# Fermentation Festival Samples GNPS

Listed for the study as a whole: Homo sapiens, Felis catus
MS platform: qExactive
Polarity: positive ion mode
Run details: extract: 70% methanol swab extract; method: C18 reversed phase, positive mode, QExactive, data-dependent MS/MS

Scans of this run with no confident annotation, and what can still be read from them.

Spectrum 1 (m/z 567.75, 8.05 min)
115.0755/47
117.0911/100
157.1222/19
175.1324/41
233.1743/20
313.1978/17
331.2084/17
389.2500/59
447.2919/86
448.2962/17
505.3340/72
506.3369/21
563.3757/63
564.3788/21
By mass alone: 117.0911 C6H13O2+, 115.0755 C6H11O2+. Formula: undetermined. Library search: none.

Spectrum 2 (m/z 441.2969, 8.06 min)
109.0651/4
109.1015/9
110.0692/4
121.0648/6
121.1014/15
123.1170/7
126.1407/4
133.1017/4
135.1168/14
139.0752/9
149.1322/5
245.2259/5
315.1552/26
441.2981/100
By mass alone: 149.1322 C11H17+, 135.1168 C10H15+, 133.1017 C10H13+, 123.1170 C9H15+, 121.0648 C8H9O+, 109.1015 C8H13+, 109.0651 C7H9O+. Formula: undetermined. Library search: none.

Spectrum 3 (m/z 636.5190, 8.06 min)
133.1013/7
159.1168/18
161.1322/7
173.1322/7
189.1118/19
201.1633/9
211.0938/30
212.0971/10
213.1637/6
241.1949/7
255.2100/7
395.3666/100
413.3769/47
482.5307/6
By mass alone: 173.1322 C13H17+, 161.1322 C12H17+, 159.1168 C12H15+, 133.1013 C10H13+. Formula: undetermined. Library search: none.

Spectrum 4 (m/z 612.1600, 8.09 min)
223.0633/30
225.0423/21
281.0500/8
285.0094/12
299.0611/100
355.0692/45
Likely siloxane background ion. Estimated probability 0.95.

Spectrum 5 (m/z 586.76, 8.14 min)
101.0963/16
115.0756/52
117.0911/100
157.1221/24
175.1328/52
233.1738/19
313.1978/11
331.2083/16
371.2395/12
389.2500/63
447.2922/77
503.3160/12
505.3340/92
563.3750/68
By mass alone: 117.0911 C6H13O2+, 115.0756 C6H11O2+, 101.0963 C6H13O+. Formula: undetermined. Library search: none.

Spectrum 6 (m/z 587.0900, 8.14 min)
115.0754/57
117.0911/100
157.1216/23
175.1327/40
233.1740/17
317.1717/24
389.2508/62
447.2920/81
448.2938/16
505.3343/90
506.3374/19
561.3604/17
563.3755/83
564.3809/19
By mass alone: 117.0911 C6H13O2+, 115.0754 C6H11O2+. Formula: undetermined. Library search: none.

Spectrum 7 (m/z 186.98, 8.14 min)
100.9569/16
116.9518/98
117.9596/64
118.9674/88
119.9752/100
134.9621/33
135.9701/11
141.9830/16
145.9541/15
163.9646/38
Likely inorganic or metal-containing ion. Estimated probability 0.80.

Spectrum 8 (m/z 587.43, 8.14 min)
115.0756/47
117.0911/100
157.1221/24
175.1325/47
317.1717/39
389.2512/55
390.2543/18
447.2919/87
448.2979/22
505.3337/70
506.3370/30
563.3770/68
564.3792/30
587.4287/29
By mass alone: 117.0911 C6H13O2+, 115.0756 C6H11O2+. Formula: undetermined. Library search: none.

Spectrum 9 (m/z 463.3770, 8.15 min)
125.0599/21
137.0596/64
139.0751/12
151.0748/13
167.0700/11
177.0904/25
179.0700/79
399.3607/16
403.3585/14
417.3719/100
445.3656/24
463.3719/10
By mass alone: 125.0599 C7H9O2+. Formula: undetermined. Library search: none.

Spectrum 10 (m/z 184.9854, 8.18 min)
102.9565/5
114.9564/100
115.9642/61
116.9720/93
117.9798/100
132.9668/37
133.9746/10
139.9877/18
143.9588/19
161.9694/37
Likely inorganic or metal-containing ion. Estimated probability 0.80.

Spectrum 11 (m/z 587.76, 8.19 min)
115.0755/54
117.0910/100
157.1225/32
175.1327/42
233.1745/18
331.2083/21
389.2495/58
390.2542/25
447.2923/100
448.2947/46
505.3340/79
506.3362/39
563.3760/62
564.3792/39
By mass alone: 157.1225 C9H17O2+, 117.0910 C6H13O2+, 115.0755 C6H11O2+. Formula: undetermined. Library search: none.

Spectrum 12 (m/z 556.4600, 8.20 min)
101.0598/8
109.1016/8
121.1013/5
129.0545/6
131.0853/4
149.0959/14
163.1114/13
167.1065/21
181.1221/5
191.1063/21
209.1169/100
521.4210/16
By mass alone: 109.1016 C8H13+, 101.0598 C5H9O2+. Formula: undetermined. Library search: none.

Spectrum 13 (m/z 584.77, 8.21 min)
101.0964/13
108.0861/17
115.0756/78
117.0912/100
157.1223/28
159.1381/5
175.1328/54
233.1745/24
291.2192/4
By mass alone: 157.1223 C9H17O2+, 117.0912 C6H13O2+, 115.0756 C6H11O2+, 101.0964 C6H13O+. Formula: undetermined. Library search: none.

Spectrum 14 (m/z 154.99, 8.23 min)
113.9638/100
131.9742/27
Likely iron adduct ion: FeC4H7N2O+. Estimated probability 0.86.

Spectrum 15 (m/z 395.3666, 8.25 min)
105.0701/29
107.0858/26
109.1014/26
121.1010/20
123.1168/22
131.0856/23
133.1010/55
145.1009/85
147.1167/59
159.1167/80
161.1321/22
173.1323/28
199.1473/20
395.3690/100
By mass alone: 173.1323 C13H17+, 161.1321 C12H17+, 159.1167 C12H15+, 147.1167 C11H15+, 145.1009 C11H13+, 133.1010 C10H13+, 131.0856 C10H11+, 123.1168 C9H15+, 109.1014 C8H13+, 107.0858 C8H11+, 105.0701 C8H9+. Formula: undetermined. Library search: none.

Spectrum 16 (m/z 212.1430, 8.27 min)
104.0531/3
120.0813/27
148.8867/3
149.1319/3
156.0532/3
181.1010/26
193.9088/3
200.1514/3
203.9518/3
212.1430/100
By mass alone: 120.0813 C8H10N+. Formula: undetermined. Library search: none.

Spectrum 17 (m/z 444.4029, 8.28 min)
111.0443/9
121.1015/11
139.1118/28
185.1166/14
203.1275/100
By mass alone: 139.1118 C9H15O+, 111.0443 C6H7O2+. Formula: undetermined. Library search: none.

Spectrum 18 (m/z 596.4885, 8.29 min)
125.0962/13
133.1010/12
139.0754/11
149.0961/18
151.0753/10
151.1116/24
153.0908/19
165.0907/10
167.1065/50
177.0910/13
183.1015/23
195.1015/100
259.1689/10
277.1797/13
By mass alone: 149.0961 C10H13O+, 133.1010 C10H13+, 125.0962 C8H13O+. Formula: undetermined. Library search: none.

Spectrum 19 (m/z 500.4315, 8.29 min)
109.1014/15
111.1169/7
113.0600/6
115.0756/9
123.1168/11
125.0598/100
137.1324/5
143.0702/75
By mass alone: 125.0598 C7H9O2+, 123.1168 C9H15+, 115.0756 C6H11O2+, 113.0600 C6H9O2+, 111.1169 C8H15+, 109.1014 C8H13+. Formula: undetermined. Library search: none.

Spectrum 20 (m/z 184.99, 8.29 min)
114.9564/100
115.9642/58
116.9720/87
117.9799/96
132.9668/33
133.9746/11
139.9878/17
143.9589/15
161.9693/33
Likely inorganic or metal-containing ion. Estimated probability 0.80.

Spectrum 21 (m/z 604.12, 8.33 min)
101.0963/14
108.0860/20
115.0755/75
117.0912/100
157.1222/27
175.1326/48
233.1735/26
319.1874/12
By mass alone: 117.0912 C6H13O2+, 115.0755 C6H11O2+, 101.0963 C6H13O+. Formula: undetermined. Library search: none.

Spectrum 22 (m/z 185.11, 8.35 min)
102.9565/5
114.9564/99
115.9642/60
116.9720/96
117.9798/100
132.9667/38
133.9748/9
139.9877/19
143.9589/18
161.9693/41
Likely inorganic or metal-containing ion. Estimated probability 0.80.

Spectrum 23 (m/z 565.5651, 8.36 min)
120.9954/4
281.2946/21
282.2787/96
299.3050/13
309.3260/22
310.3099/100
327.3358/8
Formula: undetermined. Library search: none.

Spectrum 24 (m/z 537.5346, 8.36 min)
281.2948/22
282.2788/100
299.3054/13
Formula: undetermined. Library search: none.

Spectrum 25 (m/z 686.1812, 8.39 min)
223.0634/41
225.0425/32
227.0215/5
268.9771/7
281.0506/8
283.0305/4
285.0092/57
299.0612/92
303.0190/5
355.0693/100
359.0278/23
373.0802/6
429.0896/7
Likely siloxane background ion. Estimated probability 0.95.

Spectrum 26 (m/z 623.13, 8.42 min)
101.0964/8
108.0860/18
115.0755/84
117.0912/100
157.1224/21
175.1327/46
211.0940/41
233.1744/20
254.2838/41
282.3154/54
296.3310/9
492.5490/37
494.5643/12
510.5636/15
By mass alone: 157.1224 C9H17O2+, 117.0912 C6H13O2+, 115.0755 C6H11O2+, 101.0964 C6H13O+. Formula: undetermined. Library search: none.

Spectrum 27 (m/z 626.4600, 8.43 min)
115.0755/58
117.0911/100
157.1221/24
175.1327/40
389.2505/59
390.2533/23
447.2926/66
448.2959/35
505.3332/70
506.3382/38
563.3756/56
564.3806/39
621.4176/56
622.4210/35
By mass alone: 117.0911 C6H13O2+, 115.0755 C6H11O2+. Formula: undetermined. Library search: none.

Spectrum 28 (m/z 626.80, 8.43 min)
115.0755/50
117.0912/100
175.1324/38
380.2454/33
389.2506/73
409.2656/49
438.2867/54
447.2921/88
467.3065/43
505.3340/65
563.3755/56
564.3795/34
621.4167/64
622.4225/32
By mass alone: 117.0912 C6H13O2+, 115.0755 C6H11O2+. Formula: undetermined. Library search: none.

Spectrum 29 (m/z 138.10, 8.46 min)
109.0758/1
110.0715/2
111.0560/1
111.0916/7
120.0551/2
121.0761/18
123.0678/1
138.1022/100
Formula: undetermined. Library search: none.
